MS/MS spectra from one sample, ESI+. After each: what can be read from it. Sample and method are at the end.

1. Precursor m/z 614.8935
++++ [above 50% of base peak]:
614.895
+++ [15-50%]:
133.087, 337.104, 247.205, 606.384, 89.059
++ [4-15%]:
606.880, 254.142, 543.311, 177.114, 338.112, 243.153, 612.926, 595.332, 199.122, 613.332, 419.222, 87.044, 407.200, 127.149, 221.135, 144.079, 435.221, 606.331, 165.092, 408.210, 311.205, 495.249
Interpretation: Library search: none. No formula scored well. Fragments with one fitting formula: 127.149 C9H19+, 89.059 C4H9O2+, 87.044 C4H7O2+. Retention time: 371 s.

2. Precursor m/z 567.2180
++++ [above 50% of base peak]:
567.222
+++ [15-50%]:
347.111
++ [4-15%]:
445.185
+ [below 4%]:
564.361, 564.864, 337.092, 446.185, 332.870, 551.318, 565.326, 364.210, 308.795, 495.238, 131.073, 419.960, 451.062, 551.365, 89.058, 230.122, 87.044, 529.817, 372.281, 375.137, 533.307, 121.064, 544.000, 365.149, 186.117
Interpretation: Best ion formula, uncertain: C29H36NaO10+. This scan alone may not settle the call. Retention time: 373 s.
Assigned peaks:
- 567.222 = precursor
- 337.092 = C16H17O8+
- 121.064 = C8H9O+
- 87.044 = C4H7O2+

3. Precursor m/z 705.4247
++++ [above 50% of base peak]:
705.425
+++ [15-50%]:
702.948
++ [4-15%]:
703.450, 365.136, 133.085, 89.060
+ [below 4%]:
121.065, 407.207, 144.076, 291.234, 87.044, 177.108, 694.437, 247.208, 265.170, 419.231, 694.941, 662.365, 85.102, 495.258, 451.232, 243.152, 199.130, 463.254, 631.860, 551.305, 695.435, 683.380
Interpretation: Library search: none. No formula scored well. Fragments with one fitting formula: 144.076 C5H10N3O2+, 121.065 C8H9O+, 89.060 C4H9O2+, 87.044 C4H7O2+, 85.102 C6H13+. Retention time: 368 s.

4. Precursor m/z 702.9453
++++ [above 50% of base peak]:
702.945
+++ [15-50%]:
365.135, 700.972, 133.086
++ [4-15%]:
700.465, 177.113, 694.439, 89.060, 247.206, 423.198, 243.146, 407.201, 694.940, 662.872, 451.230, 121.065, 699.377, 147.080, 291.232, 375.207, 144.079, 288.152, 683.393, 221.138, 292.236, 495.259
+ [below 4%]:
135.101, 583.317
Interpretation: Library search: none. No formula scored well. Fragments with one fitting formula: 135.101 C6H15O3+, 89.060 C4H9O2+. Retention time: 369 s.

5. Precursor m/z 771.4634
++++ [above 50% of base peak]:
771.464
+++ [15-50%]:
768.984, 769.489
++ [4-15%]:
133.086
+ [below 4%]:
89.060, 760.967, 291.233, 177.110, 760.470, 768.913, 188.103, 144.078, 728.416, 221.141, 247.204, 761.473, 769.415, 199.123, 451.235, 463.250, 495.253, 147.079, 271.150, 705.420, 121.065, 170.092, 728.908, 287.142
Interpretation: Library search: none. No formula scored well. Fragments with one fitting formula: 133.086 C6H13O3+, 89.060 C4H9O2+. Retention time: 367 s.

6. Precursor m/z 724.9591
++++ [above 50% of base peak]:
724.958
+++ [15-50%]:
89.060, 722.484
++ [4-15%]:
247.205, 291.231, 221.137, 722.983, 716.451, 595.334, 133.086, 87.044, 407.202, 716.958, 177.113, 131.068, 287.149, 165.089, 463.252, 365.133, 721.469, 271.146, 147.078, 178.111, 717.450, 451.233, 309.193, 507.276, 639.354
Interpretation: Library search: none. No formula scored well. Fragments with one fitting formula: 133.086 C6H13O3+, 89.060 C4H9O2+, 87.044 C4H7O2+. Retention time: 368 s.

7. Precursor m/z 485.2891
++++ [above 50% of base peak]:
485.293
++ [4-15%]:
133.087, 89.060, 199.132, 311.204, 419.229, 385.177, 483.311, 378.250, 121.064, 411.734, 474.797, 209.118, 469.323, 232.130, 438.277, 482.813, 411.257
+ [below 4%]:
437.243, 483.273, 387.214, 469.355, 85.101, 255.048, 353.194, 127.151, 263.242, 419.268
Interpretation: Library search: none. No formula scored well. Fragments with one fitting formula: 89.060 C4H9O2+, 85.101 C6H13+. Retention time: 374 s.

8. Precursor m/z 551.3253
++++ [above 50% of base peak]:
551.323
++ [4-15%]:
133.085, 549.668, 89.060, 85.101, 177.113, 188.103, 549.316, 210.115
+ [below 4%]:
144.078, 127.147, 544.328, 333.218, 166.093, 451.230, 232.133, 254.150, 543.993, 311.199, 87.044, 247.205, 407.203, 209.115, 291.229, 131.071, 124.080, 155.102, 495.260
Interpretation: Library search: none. No formula scored well. Fragments with one fitting formula: 131.071 C6H11O3+, 89.060 C4H9O2+, 87.044 C4H7O2+, 85.101 C6H13+. Retention time: 366 s.

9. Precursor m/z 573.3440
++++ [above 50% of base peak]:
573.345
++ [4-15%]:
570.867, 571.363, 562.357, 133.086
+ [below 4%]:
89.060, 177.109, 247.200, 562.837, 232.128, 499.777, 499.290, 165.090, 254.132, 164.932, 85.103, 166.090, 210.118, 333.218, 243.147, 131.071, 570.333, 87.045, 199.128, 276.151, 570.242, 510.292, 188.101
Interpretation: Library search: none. No formula scored well. Fragments with one fitting formula: 133.086 C6H13O3+, 89.060 C4H9O2+, 87.045 C4H7O2+. Retention time: 372 s.

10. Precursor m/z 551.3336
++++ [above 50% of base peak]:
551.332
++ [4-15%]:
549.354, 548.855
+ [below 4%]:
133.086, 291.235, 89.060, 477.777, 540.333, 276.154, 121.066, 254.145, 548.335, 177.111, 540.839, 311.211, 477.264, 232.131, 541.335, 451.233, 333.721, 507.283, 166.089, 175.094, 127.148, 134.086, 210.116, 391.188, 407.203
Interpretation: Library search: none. No formula scored well. Fragments with one fitting formula: 133.086 C6H13O3+, 127.148 C9H19+, 89.060 C4H9O2+. Retention time: 372 s.

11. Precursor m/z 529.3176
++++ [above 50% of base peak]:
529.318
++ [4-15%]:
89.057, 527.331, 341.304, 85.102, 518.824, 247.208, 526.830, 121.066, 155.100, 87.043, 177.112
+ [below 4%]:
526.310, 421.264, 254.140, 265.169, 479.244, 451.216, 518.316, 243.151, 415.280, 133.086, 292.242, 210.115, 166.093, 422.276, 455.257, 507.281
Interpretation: Best ion formula, uncertain: C31H45O7+. This scan alone may not settle the call. Retention time: 373 s.

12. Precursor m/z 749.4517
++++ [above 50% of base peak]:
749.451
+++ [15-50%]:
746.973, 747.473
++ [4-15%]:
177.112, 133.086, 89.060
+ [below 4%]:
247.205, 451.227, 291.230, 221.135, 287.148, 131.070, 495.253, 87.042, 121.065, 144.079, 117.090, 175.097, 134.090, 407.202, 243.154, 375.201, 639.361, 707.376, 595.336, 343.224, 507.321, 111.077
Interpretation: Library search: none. No formula scored well. Fragments with one fitting formula: 121.065 C8H9O+, 89.060 C4H9O2+. Retention time: 367 s.

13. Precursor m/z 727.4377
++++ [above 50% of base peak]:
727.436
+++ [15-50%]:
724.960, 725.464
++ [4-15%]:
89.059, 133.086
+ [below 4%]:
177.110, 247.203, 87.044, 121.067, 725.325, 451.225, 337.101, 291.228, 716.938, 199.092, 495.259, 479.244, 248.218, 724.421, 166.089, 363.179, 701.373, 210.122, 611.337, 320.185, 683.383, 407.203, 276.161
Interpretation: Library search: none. No formula scored well. Fragments with one fitting formula: 89.059 C4H9O2+, 87.044 C4H7O2+. Retention time: 369 s.

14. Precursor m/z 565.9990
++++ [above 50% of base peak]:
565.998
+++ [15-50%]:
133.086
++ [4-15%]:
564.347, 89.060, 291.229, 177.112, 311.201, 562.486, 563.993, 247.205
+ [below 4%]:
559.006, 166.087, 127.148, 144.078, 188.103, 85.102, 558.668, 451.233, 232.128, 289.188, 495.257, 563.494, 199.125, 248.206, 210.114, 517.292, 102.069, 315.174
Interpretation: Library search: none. No formula scored well. Fragments with one fitting formula: 166.087 C9H12NO2+, 133.086 C6H13O3+, 127.148 C9H19+, 89.060 C4H9O2+. Retention time: 365 s.

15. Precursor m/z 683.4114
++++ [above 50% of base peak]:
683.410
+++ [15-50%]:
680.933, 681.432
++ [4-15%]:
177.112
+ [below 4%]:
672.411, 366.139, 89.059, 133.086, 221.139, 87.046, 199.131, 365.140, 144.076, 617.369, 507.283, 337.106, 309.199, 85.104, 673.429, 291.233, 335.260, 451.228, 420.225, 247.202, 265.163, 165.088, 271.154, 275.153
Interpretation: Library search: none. No formula scored well. Fragments with one fitting formula: 144.076 C5H10N3O2+, 133.086 C6H13O3+, 89.059 C4H9O2+. Retention time: 370 s.

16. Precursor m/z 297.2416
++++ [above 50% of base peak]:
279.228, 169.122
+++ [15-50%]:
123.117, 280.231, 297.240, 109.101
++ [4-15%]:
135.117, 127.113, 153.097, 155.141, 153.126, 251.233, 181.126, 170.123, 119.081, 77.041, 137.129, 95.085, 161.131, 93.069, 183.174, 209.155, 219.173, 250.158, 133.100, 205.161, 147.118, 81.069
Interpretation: Composition C18H33O3+; not identified further. This scan alone may not settle the call. Retention time: 374 s.

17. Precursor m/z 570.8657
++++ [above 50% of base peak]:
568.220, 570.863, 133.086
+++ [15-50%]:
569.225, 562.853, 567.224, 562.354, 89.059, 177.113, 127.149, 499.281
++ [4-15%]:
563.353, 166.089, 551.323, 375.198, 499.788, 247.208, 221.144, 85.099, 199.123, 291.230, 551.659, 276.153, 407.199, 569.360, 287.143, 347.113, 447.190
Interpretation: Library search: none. No formula scored well. Fragments with one fitting formula: 133.086 C6H13O3+, 89.059 C4H9O2+. Retention time: 372 s.

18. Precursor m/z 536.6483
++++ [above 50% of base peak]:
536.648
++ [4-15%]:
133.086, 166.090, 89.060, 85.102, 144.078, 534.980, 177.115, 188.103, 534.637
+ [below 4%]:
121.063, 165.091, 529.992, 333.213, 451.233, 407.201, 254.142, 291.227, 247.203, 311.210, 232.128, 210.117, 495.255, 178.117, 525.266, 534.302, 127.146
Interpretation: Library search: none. No formula scored well. Fragments with one fitting formula: 133.086 C6H13O3+, 89.060 C4H9O2+. Retention time: 367 s.

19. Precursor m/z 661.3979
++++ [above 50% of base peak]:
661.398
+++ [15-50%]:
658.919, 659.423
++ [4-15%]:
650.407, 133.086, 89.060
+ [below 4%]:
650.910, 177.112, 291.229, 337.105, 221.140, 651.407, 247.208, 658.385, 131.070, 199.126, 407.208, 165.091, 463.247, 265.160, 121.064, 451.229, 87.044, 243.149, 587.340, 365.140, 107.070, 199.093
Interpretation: Best ion formula, uncertain: C30H61O15+. Retention time: 369 s.

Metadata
Organism or sample type: Homo sapiens
Instrument: maXis
Material: feces
Dataset: Danone fermentation study
